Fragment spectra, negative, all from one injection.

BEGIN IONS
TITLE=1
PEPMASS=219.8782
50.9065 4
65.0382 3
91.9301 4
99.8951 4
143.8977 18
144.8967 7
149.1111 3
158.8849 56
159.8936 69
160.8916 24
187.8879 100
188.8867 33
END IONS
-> Likely inorganic or metal-containing ion. Retention 9.8 min. Energy setting: 21.5.

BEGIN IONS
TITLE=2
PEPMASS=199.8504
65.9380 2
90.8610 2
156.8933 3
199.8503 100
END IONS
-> Likely inorganic or metal-containing ion. A better scan would help confirm this. Retention 9.8 min. Energy setting: 21.5.

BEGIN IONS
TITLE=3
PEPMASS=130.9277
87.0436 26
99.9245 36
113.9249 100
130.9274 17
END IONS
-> Likely inorganic or metal-containing ion. Retention 9.8 min. Energy setting: 21.5.

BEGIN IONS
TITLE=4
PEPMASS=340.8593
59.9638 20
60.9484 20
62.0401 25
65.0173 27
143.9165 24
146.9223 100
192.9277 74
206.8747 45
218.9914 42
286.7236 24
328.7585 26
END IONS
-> Likely inorganic or metal-containing ion. Retention 9.8 min. Energy setting: 21.5.

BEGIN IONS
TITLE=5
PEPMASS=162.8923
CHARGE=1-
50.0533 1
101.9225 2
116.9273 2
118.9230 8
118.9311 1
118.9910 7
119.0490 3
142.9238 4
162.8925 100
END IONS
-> Likely inorganic or metal-containing ion. A better scan would help confirm this. Retention 9.8 min. Energy setting: 21.5.

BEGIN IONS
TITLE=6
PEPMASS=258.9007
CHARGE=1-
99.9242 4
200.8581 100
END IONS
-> Likely inorganic or metal-containing ion. A better scan would help confirm this. Retention 9.8 min. Energy setting: 21.5.

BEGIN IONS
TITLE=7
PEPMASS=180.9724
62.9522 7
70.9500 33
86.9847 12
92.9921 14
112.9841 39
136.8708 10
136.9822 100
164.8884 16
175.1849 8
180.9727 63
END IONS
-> Likely inorganic or metal-containing ion. Retention 9.8 min. Energy setting: 21.5.

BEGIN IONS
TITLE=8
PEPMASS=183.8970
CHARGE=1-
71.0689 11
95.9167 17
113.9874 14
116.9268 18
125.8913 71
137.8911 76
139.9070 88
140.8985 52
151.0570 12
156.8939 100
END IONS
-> Likely inorganic or metal-containing ion. Retention 9.8 min. Energy setting: 21.5.

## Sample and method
Sample origin: Solanum lycopersicum
Acquired on: Thermo Q Exactive Plus Orbitrap
Treatment: hypoxia (48 h waterlogging)
Strain: Moneymaker
Method: C30 reversed phase, negative mode
Material: roots
Extract: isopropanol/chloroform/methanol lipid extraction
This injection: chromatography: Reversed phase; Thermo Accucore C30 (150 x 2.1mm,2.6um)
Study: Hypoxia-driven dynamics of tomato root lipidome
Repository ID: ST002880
